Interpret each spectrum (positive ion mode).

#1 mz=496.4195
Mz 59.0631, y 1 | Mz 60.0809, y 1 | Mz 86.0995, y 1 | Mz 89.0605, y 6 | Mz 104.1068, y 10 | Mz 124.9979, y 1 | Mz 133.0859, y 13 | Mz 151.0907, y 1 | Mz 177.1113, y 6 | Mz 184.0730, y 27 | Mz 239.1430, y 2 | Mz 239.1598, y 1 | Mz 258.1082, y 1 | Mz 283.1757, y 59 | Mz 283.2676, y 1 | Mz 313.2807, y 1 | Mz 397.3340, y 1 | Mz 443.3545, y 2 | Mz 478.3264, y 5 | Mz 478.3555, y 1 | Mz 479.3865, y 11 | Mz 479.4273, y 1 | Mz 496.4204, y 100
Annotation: Low-mass fragments fit 104.1068 C5H14NO+, 89.0605 C4H9O2+. Formula: undetermined. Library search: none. Observed at 149 s.

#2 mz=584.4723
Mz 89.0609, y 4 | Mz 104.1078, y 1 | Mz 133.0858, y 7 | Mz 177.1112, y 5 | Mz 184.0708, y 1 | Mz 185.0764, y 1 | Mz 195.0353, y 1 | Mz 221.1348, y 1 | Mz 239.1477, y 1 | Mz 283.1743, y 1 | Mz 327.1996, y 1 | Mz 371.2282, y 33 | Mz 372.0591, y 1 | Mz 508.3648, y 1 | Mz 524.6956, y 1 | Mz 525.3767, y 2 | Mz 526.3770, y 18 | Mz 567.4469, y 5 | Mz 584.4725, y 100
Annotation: [M+NH4]+ of C30H62O9; a weak lead is CCCCCCCCCCCCCCOCCOCCOCCOCCOCCOCCOCCOCCO or something close to it. Class: Organooxygen compounds. (p = 0.51). Observed at 150 s.
Ranked candidates for C30H62O9 [M+NH4]+: 39% CCCCCCCCCCCCCCOCCOCCOCCOCCOCCOCCOCCOCCO | 5% CCCCCCCCCCCCC(C)OCCOCCOCCOCCOCCOCCOCCOCCO (in silico) | 56% none of these
Assigned peaks: m/z 89.0609 C4H9O2+ | m/z 133.0858 C6H13O3+ | m/z 177.1112 C8H17O4+ | m/z 371.2282 C16H35O9+ | m/z 567.4469 C30H63O9+ (NH3 lost) | m/z 584.4725 C30H66NO9+ precursor

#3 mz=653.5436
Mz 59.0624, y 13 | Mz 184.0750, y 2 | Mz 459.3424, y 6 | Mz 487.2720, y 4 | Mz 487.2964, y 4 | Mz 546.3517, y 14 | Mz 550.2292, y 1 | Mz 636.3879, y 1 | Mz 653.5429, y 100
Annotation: Tentative composition C38H73N2O6+. Another ion of the same compound would help confirm this. Observed at 148 s.

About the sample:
Organism or sample type: Homo sapiens
Material: fasted plasma
Method: positive mode QTOF
Clinical group: healthy control
Study: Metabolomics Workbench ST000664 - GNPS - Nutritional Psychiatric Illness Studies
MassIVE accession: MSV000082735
